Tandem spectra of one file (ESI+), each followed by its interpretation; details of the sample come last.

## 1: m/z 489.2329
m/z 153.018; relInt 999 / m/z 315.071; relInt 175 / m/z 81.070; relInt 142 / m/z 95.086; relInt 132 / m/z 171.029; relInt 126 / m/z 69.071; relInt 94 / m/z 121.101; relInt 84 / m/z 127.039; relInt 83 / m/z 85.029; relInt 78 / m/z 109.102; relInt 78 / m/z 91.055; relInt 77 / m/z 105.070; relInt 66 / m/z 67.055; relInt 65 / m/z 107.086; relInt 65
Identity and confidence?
Best ion formula, uncertain: C23H37O11+. Energy setting: 27.5.
Fragment ions: 315.071 C13H15O9+ | 171.029 C7H7O5+ | 153.018 C7H5O4+ | 127.039 C6H7O3+ | 121.101 C9H13+ | 109.102 C8H13+ | 107.086 C8H11+ | 105.070 C8H9+ | 95.086 C7H11+ | 91.055 C7H7+ | 85.029 C4H5O2+ | 81.070 C6H9+ | 69.071 C5H9+ | 67.055 C5H7+

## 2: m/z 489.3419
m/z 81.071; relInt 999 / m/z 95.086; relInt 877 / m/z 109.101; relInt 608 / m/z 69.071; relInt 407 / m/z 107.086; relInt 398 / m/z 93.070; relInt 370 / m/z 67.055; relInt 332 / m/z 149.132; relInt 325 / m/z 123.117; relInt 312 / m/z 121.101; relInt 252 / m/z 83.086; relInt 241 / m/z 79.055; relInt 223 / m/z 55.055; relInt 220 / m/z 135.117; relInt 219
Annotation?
Ion C26H49O8+, likely [M+H]+ of C26H48O8; structure open. Energy setting: 27.5.
Fragment ions: 149.132 C11H17+ | 135.117 C10H15+ | 123.117 C9H15+ | 121.101 C9H13+ | 109.101 C8H13+ | 107.086 C8H11+ | 95.086 C7H11+ | 93.070 C7H9+ | 83.086 C6H11+ | 81.071 C6H9+ | 79.055 C6H7+ | 69.071 C5H9+ | 67.055 C5H7+ | 55.055 C4H7+

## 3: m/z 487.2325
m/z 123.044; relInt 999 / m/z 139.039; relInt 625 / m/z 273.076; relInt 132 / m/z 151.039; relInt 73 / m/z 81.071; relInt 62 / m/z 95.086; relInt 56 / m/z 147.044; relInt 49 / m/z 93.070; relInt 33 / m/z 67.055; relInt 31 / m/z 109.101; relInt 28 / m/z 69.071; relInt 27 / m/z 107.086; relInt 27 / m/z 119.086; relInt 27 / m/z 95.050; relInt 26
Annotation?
Best ion formula, uncertain: C27H35O8+. Energy setting: 27.5.
Fragment ions: 273.076 C15H13O5+ | 151.039 C8H7O3+ | 147.044 C9H7O2+ | 139.039 C7H7O3+ | 123.044 C7H7O2+ | 95.086 C7H11+ | 81.071 C6H9+

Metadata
Species named by the depositors: Vernicia fordii
Instrument: Q Exactive
Data set: Reference metabolome of Vernicia fordii, several tissues, redundant spectra removed
